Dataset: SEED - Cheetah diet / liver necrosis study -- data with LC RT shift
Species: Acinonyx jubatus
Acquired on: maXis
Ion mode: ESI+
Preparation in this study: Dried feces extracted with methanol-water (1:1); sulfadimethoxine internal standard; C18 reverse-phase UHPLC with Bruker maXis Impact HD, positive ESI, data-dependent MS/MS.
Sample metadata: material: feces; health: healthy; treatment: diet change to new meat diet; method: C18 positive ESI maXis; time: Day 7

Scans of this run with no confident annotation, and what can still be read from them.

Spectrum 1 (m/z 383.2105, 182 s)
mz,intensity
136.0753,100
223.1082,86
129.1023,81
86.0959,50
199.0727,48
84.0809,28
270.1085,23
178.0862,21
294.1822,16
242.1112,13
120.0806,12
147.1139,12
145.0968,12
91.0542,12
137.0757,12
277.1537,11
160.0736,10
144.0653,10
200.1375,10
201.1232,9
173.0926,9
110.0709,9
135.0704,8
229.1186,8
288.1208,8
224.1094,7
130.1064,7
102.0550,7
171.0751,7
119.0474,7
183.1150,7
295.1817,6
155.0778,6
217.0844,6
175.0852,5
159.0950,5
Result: Low-mass fragments fit 173.0926 C7H13N2O3+, 145.0968 C6H13N2O2+, 144.0653 C6H10NO3+, 129.1023 C6H13N2O+, 120.0806 C8H10N+, 110.0709 C5H8N3+, 102.0550 C4H8NO2+, 91.0542 C7H7+, 86.0959 C5H12N+, 84.0809 C5H10N+. Commonly read as 86.0959 (leucine or isoleucine immonium), 84.0809 (lysine or pipecolate immonium), though other structures fit.

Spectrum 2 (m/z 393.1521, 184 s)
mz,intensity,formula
216.0878,100,
300.1089,48,C14H14N5O3+ loss of C2H7NO3
240.0882,46,C12H10N5O+
217.0910,13,
230.1047,12,
246.0998,12,C13H14N2O3+•
241.0904,8,
301.1136,7,
204.0880,7,C9H10N5O+
268.0844,7,
272.1153,6,C13H14N5O2+
129.0999,6,
120.0808,5,C8H10N+
136.0757,3,
247.1004,3,
258.1020,3,
86.0981,3,
283.0960,3,
218.1041,3,
333.1312,2,
225.0617,2,
130.0860,2,
226.1576,2,
Result: Tentatively COC(=O)NC(C(=O)OC)C(O)Cc1c(C)nc2n(C)c3nc[nH]c3c(=O)n12 (C16H20N6O6, [M+H]+). Likely class: Carboxylic acids and derivatives.
Candidates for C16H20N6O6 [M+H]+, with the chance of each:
- COC(=O)NC(C(=O)OC)C(O)Cc1c(C)nc2n(C)c3nc[nH]c3c(=O)n12 (64%)
- COC(=O)NC(CC(O)c1c(C)nc2n(C)c3nc[nH]c3c(=O)n12)C(=O)OC (in silico) (3%)
- not listed (33%)

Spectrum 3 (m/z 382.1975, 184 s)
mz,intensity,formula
136.0749,100,C8H10NO+
223.1066,88,
178.0857,38,C10H12NO2+
129.1015,31,C6H13N2O+
120.0818,18,C8H10N+
224.1110,18,
87.0567,15,
160.0774,11,
110.0720,11,C5H8N3+
84.0812,7,C5H10N+
86.0969,7,C5H12N+
137.0773,7,
158.0942,7,
91.0548,6,C7H7+
159.0983,5,
132.1013,5,C6H14NO2+
138.0676,5,
201.0709,5,C16H9+
Result: C18H28N3O6+; most likely C18H27N3O6 as [M+H]+. No structure assigned. This scan alone may not settle the call.
Candidates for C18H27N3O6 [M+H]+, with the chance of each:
- Ser-Tyr-Leu, CC(C)CC(NC(=O)C(Cc1ccc(O)cc1)NC(=O)C(N)CO)C(=O)O (7%)
- Ser-Tyr-Ile, CCC(C)C(NC(=O)C(Cc1ccc(O)cc1)NC(=O)C(N)CO)C(=O)O (6%)
- Tyr-Ser-Leu, CC(C)CC(NC(=O)C(CO)NC(=O)C(N)Cc1ccc(O)cc1)C(=O)O (3%)
- not listed (84%)

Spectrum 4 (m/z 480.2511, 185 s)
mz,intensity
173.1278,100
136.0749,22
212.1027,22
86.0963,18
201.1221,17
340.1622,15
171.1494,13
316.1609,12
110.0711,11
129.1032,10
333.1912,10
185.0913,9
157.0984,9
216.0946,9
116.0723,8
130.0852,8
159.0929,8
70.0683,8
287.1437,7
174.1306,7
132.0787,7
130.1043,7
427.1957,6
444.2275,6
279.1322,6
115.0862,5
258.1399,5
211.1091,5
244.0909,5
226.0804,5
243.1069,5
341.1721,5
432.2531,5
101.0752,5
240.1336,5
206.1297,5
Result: Low-mass fragments fit 171.1494 C9H19N2O+, 115.0862 C5H11N2O+, 110.0711 C5H8N3+, 86.0963 C5H12N+. Commonly read as 86.0963 (leucine or isoleucine immonium), though other structures fit.

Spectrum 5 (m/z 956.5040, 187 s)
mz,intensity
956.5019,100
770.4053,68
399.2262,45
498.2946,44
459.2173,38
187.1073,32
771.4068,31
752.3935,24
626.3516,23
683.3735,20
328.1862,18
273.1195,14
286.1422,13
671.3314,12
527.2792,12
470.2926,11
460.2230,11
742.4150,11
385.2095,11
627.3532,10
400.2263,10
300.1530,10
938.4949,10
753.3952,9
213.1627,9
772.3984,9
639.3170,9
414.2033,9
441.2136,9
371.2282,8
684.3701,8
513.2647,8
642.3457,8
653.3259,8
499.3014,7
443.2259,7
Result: Losses from the precursor: H2O to 938.4949.

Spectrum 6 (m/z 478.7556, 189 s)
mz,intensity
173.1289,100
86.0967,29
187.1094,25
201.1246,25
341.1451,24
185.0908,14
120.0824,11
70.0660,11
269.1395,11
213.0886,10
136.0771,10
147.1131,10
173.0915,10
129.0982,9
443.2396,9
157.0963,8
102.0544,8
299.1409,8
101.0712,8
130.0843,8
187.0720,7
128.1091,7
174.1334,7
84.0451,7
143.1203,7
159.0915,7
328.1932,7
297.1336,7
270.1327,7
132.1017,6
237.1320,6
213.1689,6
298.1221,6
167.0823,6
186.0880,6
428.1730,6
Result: Low-mass fragments fit 173.1289 C8H17N2O2+, 159.0915 C10H11N2+, 147.1131 C6H15N2O2+, 132.1017 C6H14NO2+, 102.0544 C4H8NO2+, 101.0712 C4H9N2O+, 86.0967 C5H12N+, 84.0451 C4H6NO+. Commonly read as 86.0967 (leucine or isoleucine immonium), though other structures fit.

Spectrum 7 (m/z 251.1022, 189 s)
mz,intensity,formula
146.0603,100,C9H8NO+
174.0550,26,C10H8NO2+ loss of C2H7NO2
120.0460,17,
88.0407,10,
94.0644,9,C6H8N+
104.0501,9,C7H6N+
118.0671,8,
192.0663,8,C10H10NO3+ loss of C2H5NO
99.0075,7,C4H3O3+
147.0624,7,
132.0433,6,
150.0545,4,
130.0667,3,
130.0471,2,
91.0535,2,
175.0569,2,
Result: Likely 2-acetamido-4-(2-aminophenyl)-4-oxobutanoic acid, CC(=O)NC(CC(=O)c1ccccc1N)C(=O)O (C12H14N2O4, [M+H]+). Likely class: Organooxygen compounds.
Candidates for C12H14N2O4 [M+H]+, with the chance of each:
- 2-acetamido-4-(2-aminophenyl)-4-oxobutanoic acid, CC(=O)NC(CC(=O)c1ccccc1N)C(=O)O (85%)
- not listed (15%)

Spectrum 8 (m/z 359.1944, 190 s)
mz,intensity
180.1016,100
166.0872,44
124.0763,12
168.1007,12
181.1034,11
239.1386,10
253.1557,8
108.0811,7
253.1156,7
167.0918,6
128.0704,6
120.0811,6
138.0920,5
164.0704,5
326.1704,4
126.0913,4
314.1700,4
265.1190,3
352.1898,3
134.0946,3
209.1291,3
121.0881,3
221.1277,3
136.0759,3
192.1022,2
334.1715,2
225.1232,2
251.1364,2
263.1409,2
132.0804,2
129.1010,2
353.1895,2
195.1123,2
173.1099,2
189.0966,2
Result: Possibly a dimer of the ion at 180.1016. Low-mass fragments fit 138.0920 C8H12NO+, 128.0704 C6H10NO2+, 124.0763 C7H10NO+, 120.0811 C8H10N+, 108.0811 C7H10N+.
